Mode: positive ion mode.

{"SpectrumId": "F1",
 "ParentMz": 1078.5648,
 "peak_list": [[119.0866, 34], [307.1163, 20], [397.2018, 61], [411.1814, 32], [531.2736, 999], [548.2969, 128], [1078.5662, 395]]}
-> Ion formula probably C66H80NO12+. This ion alone may not settle the call. Much of the strong signal is not assigned to this ion. Retention time: 156 s.

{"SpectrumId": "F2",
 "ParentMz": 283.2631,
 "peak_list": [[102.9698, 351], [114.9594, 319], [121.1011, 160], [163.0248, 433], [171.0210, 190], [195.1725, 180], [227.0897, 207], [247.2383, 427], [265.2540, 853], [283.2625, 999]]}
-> Ion formula C18H35O2+; adduct and structure open. Possibly formed in the source. Retention time: 179 s.

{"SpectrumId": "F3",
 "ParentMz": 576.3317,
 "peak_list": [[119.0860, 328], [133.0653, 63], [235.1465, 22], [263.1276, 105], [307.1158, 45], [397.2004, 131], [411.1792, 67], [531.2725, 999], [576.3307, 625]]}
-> Small ions: 119.0860 C9H11+. Formula candidates: C28H51NO9P+ (score 0.14, explains 100%). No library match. Retention time: 152 s.

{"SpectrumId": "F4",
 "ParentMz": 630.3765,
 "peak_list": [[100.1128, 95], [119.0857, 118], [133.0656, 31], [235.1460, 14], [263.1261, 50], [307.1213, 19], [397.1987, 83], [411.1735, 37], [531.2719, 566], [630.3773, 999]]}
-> Small ions: 119.0857 C9H11+, 100.1128 C6H14N+. No formula scored well. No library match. Retention time: 153 s.

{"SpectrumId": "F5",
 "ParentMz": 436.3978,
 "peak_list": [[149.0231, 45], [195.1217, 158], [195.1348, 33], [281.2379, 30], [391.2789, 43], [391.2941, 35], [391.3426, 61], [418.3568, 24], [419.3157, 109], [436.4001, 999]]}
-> Ion formula probably C24H54NO5+. A better scan would help confirm this. Retention time: 154 s.

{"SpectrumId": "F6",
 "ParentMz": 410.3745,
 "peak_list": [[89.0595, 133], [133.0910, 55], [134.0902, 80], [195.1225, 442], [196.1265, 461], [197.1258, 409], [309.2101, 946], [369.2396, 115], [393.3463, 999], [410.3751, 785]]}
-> Ion formula probably C22H50NO5+. What was isolated is the M+2 isotope of that ion. Retention time: 157 s.

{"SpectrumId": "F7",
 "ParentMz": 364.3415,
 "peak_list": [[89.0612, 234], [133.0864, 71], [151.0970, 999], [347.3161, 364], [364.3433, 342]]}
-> Likely 2-[2-(2-tetradecoxyethoxy)ethoxy]ethanol, CCCCCCCCCCCCCCOCCOCCOCCO or a close isomer (C20H42O4, [M+NH4]+). Confidence 0.72. Retention time: 157 s.
Possible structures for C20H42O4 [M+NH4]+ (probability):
2-[2-(2-tetradecoxyethoxy)ethoxy]ethanol, CCCCCCCCCCCCCCOCCOCCOCCO, p=0.72
something else, p=0.28
Peak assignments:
m/z 151.0970 C6H15O4+
m/z 347.3161 C20H43O4+ loss of NH3
m/z 364.3433 C20H46NO4+ precursor

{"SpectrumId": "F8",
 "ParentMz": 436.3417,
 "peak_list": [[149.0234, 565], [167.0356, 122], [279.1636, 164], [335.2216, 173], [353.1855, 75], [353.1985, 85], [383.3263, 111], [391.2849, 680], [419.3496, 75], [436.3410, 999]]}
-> Ion formula probably C26H46NO4+. A better scan would help confirm this. Confidence 0.83. Retention time: 177 s.
Possible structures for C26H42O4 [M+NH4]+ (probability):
Diisononyl phthalate, CC(C)CCCCCCOC(=O)c1ccccc1C(=O)OCCCCCCC(C)C, p=0.08
Octyl decyl phthalate, CCCCCCCCCCOC(=O)c1ccccc1C(=O)OCCCCCCCC, p=0.04
Dinonyl phthalate, CCCCCCCCCOC(=O)c1ccccc1C(=O)OCCCCCCCCC, p=0.03
2-octadecoxycarbonylbenzoic acid, CCCCCCCCCCCCCCCCCCOC(=O)c1ccccc1C(=O)O, p=0.03
2-(11-methylheptadecoxycarbonyl)benzoic acid, CCCCCCC(C)CCCCCCCCCCOC(=O)c1ccccc1C(=O)O, p=0.03
something else, p=0.79
Peak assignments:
m/z 149.0234 C8H5O3+
m/z 335.2216 C20H31O4+
m/z 391.2849 C24H39O4+ loss of C2H7N
m/z 436.3410 C26H46NO4+ precursor

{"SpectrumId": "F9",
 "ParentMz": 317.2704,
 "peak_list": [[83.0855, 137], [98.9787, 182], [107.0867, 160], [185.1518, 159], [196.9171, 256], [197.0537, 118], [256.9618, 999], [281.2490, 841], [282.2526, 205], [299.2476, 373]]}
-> Ion formula C18H37O4+; adduct and structure open. A better scan would help confirm this. Retention time: 164 s.

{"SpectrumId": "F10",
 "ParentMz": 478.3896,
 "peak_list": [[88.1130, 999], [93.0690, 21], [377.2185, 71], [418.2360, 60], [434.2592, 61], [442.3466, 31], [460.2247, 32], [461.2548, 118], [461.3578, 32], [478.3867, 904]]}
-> Ion formula C29H52NO4+; adduct and structure open. A better scan would help confirm this. Confidence 0.95. Retention time: 173 s.
Peak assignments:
m/z 88.1130 C5H14N+
m/z 478.3867 C29H52NO4+ precursor

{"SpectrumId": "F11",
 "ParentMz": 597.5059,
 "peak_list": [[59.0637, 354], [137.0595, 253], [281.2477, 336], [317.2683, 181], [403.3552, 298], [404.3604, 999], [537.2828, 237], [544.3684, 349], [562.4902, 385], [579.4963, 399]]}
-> Precursor loses H2O to 579.4963. No formula scored well. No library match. Retention time: 170 s.

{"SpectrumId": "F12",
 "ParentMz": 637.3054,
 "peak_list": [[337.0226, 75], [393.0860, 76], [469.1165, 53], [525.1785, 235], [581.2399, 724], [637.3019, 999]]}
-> Ion formula probably C33H51O8P2+. This ion alone may not settle the call. Retention time: 153 s.

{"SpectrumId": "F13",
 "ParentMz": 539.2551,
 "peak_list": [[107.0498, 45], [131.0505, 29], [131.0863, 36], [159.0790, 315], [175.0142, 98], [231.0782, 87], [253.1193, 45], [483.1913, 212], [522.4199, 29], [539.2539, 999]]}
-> Small ions: 131.0863 C10H11+, 107.0498 C7H7O+. No formula scored well. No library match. Retention time: 173 s.

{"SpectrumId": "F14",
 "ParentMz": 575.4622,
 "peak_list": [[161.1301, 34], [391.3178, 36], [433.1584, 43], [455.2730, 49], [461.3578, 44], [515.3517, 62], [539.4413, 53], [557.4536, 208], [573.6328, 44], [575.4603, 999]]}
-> Precursor loses H2O to 557.4536, 2 H2O to 539.4413. Formula candidates: C31H63N2O7+ (score 0.41, explains 49%). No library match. Retention time: 180 s.

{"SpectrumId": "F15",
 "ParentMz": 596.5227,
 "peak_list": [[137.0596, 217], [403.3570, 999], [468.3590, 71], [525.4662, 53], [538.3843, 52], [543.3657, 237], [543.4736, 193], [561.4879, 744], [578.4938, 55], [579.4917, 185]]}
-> Ion formula C36H70NO5+; adduct and structure open. This ion alone may not settle the call. Retention time: 166 s.

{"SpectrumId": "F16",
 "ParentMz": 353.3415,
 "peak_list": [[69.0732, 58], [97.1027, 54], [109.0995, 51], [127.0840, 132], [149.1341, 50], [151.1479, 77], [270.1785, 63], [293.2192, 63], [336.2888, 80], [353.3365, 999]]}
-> Small ions: 151.1479 C11H19+. No formula scored well. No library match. Retention time: 164 s.

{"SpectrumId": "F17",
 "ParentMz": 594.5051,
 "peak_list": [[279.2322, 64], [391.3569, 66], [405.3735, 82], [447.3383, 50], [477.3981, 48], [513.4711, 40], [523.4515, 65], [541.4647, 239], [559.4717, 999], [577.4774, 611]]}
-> Ion C36H68NO5+, likely [M+NH4]+ of C36H64O5; structure open. Confidence 0.85. Retention time: 181 s.
Peak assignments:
m/z 279.2322 C18H31O2+
m/z 391.3569 C26H47O2+
m/z 405.3735 C27H49O2+
m/z 513.4711 C35H61O2+ loss of CH7NO3
m/z 523.4515 C36H59O2+ loss of H9NO3
m/z 541.4647 C36H61O3+ loss of 2 H2O + NH3
m/z 559.4717 C36H63O4+ loss of H2O + NH3

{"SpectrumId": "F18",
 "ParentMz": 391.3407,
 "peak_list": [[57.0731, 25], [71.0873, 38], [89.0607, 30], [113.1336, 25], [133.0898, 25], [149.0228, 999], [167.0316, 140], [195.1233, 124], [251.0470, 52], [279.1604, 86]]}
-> Ion formula C22H47O5+; adduct and structure open. A better scan would help confirm this. Retention time: 154 s.

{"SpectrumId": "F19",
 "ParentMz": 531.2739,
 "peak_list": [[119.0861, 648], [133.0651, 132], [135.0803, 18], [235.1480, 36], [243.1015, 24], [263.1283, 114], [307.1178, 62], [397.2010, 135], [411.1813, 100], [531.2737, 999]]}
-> Ion formula probably C33H39O6+. This ion alone may not settle the call. Confidence 0.86. Retention time: 158 s.
Peak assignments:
m/z 119.0861 C9H11+
m/z 133.0651 C9H9O+
m/z 235.1480 C18H19+
m/z 263.1283 C15H19O4+
m/z 307.1178 C16H19O6+
m/z 397.2010 C24H29O5+
m/z 411.1813 C24H27O6+
m/z 531.2737 C33H39O6+ precursor

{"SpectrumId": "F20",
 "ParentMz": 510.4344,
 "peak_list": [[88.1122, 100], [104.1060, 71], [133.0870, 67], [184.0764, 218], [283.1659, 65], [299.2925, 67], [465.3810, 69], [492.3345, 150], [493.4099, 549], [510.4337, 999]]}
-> Precursor loses NH3 to 493.4099, C2H7N to 465.3810. Small ions: 133.0870 C6H13O3+, 88.1122 C5H14N+. No formula scored well. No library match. Retention time: 180 s.

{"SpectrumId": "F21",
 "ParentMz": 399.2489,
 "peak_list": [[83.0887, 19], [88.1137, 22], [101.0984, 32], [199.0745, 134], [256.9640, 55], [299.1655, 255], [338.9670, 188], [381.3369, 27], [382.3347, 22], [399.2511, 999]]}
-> Ion formula probably C18H40O7P+. Retention time: 175 s.

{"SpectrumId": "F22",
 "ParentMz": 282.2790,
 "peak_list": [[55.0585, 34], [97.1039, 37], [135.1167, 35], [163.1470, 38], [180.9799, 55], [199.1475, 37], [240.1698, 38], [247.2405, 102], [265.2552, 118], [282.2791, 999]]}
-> Ion formula C18H36NO+; adduct and structure open. Retention time: 162 s.

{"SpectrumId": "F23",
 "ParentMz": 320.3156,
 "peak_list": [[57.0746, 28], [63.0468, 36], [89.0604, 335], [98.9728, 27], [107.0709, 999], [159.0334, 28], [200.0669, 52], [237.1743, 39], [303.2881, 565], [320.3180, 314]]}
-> [M+NH4]+ of C18H38O3; a weak lead is 2-(2-tetradecoxyethoxy)ethanol, CCCCCCCCCCCCCCOCCOCCO or something close to it. Confidence 0.62. Retention time: 166 s.
Possible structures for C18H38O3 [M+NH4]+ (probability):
2-(2-tetradecoxyethoxy)ethanol, CCCCCCCCCCCCCCOCCOCCO, p=0.62
something else, p=0.38
Peak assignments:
m/z 107.0709 C4H11O3+
m/z 303.2881 C18H39O3+ loss of NH3
m/z 320.3180 C18H42NO3+ precursor

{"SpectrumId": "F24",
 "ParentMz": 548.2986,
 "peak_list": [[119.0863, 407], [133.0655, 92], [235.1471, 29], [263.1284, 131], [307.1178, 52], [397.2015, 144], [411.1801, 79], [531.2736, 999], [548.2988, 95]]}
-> Ion C33H42NO6+, likely [M+NH4]+ of C33H38O6; structure open. Confidence 0.90. Retention time: 155 s.
Peak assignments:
m/z 119.0863 C9H11+
m/z 133.0655 C9H9O+
m/z 263.1284 C15H19O4+
m/z 307.1178 C16H19O6+
m/z 397.2015 C24H29O5+
m/z 411.1801 C24H27O6+
m/z 531.2736 C33H39O6+ loss of NH3
m/z 548.2988 C33H42NO6+ precursor

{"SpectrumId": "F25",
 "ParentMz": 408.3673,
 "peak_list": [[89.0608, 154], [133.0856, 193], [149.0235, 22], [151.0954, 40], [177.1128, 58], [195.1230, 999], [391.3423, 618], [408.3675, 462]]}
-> [M+NH4]+ of C22H46O5; a weak lead is 2-[2-[2-(2-tetradecoxyethoxy)ethoxy]ethoxy]ethanol, CCCCCCCCCCCCCCOCCOCCOCCOCCO or something close to it. Confidence 0.51. Retention time: 154 s.
Possible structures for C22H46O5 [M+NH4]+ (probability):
2-[2-[2-(2-tetradecoxyethoxy)ethoxy]ethoxy]ethanol, CCCCCCCCCCCCCCOCCOCCOCCOCCO, p=0.51
something else, p=0.49
Peak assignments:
m/z 195.1230 C8H19O5+
m/z 391.3423 C22H47O5+ loss of NH3
m/z 408.3675 C22H50NO5+ precursor

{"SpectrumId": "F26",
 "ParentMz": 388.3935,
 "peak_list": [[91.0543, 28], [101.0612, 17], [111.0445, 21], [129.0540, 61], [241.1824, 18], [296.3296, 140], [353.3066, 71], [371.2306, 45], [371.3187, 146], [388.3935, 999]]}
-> Ion formula C27H50N+; adduct and structure open. Retention time: 177 s.

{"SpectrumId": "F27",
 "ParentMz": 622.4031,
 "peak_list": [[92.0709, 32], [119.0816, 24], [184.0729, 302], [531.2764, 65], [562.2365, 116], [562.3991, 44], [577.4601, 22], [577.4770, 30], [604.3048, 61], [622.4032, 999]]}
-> Small ions: 119.0816 C4H11N2O2+, 92.0709 C3H10NO2+. No formula scored well. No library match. Retention time: 173 s.

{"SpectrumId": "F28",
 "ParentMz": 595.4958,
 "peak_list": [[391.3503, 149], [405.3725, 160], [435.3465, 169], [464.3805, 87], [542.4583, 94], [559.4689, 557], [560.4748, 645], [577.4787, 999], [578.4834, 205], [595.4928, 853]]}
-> Ion formula probably C36H67O6+. A better scan would help confirm this. Retention time: 153 s.

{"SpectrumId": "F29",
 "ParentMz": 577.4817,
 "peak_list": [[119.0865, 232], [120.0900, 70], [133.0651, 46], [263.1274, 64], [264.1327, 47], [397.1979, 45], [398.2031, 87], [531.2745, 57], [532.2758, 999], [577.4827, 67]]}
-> Ion formula probably C36H65O5+. A better scan would help confirm this. Much of the strong signal is not assigned to this ion. Retention time: 173 s.

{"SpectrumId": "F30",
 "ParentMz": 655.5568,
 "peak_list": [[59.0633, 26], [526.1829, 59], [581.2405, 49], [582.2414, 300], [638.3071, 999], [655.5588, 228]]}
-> Ion formula probably C38H75N2O6+. This ion alone may not settle the call. Much of the strong signal is not assigned to this ion. Retention time: 168 s.

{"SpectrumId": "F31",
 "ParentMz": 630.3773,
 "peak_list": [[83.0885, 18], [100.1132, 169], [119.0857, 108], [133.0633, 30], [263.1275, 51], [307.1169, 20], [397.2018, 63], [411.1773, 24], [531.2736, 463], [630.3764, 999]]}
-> Small ions: 119.0857 C9H11+, 100.1132 C6H14N+. No formula scored well. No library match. Retention time: 181 s.

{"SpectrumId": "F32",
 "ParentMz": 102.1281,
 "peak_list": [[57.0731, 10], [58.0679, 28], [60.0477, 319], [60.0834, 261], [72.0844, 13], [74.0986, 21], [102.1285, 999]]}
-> Ion formula probably C6H16N+. Retention time: 172 s.

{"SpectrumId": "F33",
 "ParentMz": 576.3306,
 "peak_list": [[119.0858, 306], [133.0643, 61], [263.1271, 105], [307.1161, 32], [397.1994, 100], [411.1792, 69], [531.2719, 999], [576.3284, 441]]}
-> Small ions: 119.0858 C9H11+. Formula candidates: C28H51NO9P+ (score 0.17, explains 96%). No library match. Retention time: 180 s.

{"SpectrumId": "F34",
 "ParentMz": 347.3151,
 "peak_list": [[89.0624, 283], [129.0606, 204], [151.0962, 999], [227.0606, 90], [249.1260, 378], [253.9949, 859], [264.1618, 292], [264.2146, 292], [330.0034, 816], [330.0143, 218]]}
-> Ion formula probably C20H43O4+. Retention time: 159 s.

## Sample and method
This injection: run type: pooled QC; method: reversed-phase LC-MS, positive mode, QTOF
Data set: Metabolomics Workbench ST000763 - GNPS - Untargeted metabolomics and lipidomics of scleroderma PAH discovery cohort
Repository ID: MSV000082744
